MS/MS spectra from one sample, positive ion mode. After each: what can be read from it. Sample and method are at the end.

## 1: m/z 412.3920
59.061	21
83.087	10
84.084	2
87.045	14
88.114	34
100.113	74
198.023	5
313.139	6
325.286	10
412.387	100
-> Low-mass fragments fit 100.113 C6H14N+, 83.087 C6H11+, 59.061 C2H7N2+. No confident formula. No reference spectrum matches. Retention time: 113 s.

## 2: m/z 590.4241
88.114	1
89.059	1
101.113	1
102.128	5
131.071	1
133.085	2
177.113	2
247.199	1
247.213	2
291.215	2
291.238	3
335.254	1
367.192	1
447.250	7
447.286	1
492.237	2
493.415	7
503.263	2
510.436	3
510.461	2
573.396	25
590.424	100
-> Composition C31H60NO9+; not identified further. A better scan would help confirm this. Estimated probability 0.91. Retention time: 89 s.
Fragment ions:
  131.071 C6H11O3+
  291.215 C15H31O5+
  493.415 C30H55NO4+•
  573.396 C31H57O9+
  590.424 C31H60NO9+ (precursor)

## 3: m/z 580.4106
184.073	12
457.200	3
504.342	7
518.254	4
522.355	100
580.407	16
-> Ion formula probably C28H59N3O7P+. A better scan would help confirm this. Estimated probability 0.63. Retention time: 109 s.
Fragment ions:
  184.073 C5H15NO4P+
  504.342 C26H51NO6P+
  522.355 C26H53NO7P+
  580.407 C28H59N3O7P+ (precursor)

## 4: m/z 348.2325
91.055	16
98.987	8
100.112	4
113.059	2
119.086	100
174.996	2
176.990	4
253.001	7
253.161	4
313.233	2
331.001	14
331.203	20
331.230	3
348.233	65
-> Likely formula C24H26O ([M+NH4]+, ion C24H30NO+). Estimated probability 0.90. Retention time: 118 s.
Possible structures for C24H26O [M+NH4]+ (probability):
  2,4-Bis(1-methyl-1-phenylethyl)phenol, CC(C)(c1ccccc1)c1ccc(O)c(C(C)(C)c2ccccc2)c1: 18%
  3,5-bis(2-phenylpropan-2-yl)phenol, CC(C)(c1ccccc1)c1cc(O)cc(C(C)(C)c2ccccc2)c1: 3%
  other: 79%
Fragment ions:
  91.055 C7H7+
  119.086 C9H11+
  331.203 C24H27O+
  348.233 C24H30NO+ (precursor)

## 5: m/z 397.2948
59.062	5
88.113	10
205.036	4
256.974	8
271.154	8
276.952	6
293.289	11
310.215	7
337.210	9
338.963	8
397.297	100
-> Composition C23H41O5+; not identified further. This ion alone may not settle the call. Retention time: 93 s.

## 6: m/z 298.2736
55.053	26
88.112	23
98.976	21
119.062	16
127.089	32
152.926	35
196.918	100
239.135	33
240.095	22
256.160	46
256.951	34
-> Low-mass fragments fit 88.112 C5H14N+, 55.053 C4H7+. No confident formula. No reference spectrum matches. Retention time: 113 s.

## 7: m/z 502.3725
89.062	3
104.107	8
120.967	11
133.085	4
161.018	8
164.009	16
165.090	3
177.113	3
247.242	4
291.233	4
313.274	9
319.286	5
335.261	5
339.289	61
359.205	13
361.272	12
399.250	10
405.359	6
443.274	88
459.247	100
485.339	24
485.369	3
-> Ion formula probably C27H52NO7+. A better scan would help confirm this. Retention time: 94 s.

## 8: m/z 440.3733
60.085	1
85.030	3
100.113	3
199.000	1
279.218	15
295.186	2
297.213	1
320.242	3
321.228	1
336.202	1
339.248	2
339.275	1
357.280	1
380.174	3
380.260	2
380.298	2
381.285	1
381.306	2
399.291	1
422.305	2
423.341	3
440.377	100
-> Ion formula probably C26H50NO4+. Retention time: 129 s.

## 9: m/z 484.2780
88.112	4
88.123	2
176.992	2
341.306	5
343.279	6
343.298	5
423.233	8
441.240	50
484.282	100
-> Probably LPE O-18:3, C23H44NO6P, as [M+Na]+. Estimated probability 0.72. Retention time: 96 s.
Fragment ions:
  88.112 C5H14N+
  341.306 C21H41O3+
  343.298 C22H40NaO+
  441.240 C21H39NaO6P+
  484.282 C23H44NNaO6P+ (precursor)

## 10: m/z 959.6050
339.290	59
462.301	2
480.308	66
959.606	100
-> Ion formula probably C46H93N2O14P2+. Likely class: Glycerophospholipids. Estimated probability 0.77. Retention time: 99 s.

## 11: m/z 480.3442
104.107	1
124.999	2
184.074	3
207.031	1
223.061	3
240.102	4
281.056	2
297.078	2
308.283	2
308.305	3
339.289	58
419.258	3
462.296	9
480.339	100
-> No confident formula. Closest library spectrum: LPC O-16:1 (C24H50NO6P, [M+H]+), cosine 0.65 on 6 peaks; too weak to name it. Retention time: 119 s.

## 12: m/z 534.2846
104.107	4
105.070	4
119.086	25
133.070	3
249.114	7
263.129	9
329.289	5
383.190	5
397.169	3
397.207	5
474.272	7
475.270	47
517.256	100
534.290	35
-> Precursor loses NH3 to 517.256. Low-mass fragments fit 119.086 C9H11+. No confident formula. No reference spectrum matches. Retention time: 114 s.

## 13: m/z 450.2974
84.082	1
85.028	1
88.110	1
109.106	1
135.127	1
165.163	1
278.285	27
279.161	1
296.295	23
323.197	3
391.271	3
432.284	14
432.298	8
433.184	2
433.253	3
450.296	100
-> Ion formula probably C22H45NO6P+. Estimated probability 0.77. Retention time: 106 s.
Fragment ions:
  84.082 C5H10N+
  85.028 C4H5O2+
  278.285 C19H36N+
  296.295 C19H38NO+
  323.197 C15H32O5P+
  450.296 C22H45NO6P+ (precursor)

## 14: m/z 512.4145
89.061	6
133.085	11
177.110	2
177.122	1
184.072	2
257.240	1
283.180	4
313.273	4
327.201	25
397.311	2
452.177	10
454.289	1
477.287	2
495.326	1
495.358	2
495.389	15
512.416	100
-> Ion formula probably C26H58NO8+. A better scan would help confirm this. Estimated probability 0.69. Retention time: 94 s.
Possible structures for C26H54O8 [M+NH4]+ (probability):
  Dodecylheptaglycol, CCCCCCCCCCCCOCCOCCOCCOCCOCCOCCOCCO: 41%
  other: 59%
Fragment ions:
  89.061 C4H9O2+
  327.201 C14H31O8+
  495.389 C26H55O8+
  512.416 C26H58NO8+ (precursor)

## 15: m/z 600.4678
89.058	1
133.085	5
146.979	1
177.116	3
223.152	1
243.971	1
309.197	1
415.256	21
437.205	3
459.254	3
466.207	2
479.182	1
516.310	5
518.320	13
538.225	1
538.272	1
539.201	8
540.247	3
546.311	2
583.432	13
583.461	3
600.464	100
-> [M+NH4]+ of C30H62O10; a weak lead is Polidocanol, CCCCCCCCCCCCOCCOCCOCCOCCOCCOCCOCCOCCOCCO or something close to it. Retention time: 89 s.

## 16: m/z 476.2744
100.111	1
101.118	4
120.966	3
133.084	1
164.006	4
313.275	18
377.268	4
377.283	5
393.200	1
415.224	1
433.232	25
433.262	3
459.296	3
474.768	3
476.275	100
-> Probably LPE 16:0, C21H44NO7P, as [M+Na]+. Estimated probability 0.79. Retention time: 91 s.
Fragment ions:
  313.275 C19H37O3+
  377.283 C20H42O4P+
  433.232 C19H39NaO7P+
  476.275 C21H44NNaO7P+ (precursor)

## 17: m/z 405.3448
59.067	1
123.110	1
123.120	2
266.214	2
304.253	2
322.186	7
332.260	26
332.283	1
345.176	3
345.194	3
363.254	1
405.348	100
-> Ion formula probably C25H45N2O2+. A better scan would help confirm this. Estimated probability 0.70. Retention time: 105 s.
Possible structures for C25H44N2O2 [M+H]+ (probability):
  CCCCCCCCCCC=CC1CC(=O)N(C2CC(C)(C)NC(C)(C)C2)C1=O: 32%
  other: 68%
Fragment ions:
  332.260 C21H34NO2+
  405.348 C25H45N2O2+ (precursor)

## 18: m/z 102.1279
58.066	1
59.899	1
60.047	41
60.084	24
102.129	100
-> Ion formula probably C6H16N+. Retention time: 90 s.

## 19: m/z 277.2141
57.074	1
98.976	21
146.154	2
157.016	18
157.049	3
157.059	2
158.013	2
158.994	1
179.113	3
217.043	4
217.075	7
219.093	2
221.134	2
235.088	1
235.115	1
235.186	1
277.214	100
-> Composition C16H30NaO2+; not identified further. This ion alone may not settle the call. Retention time: 128 s.

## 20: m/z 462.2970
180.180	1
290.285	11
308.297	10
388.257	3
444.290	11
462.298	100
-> Tentatively the lipid LPE O-18:3 (C23H44NO6P, [M+H]+). This ion alone may not settle the call. Estimated probability 0.68. Retention time: 96 s.
Fragment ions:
  290.285 C20H36N+
  308.297 C20H38NO+
  444.290 C23H43NO5P+
  462.298 C23H45NO6P+ (precursor)

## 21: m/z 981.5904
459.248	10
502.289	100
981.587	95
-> Ion formula probably C46H92N2NaO14P2+. Likely class: Glycerophospholipids. Estimated probability 0.73. Retention time: 105 s.

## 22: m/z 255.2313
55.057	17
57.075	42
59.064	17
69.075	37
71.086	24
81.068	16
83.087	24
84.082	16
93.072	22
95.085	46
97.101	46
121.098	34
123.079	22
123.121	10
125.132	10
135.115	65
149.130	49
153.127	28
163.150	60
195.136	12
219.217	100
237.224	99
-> Low-mass fragments fit 125.132 C9H17+, 97.101 C7H13+, 71.086 C5H11+. No confident formula. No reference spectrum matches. Retention time: 126 s.

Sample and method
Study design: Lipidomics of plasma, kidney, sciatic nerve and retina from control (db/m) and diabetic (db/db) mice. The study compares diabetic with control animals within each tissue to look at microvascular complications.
Sample metadata: run type: pooled QC
Data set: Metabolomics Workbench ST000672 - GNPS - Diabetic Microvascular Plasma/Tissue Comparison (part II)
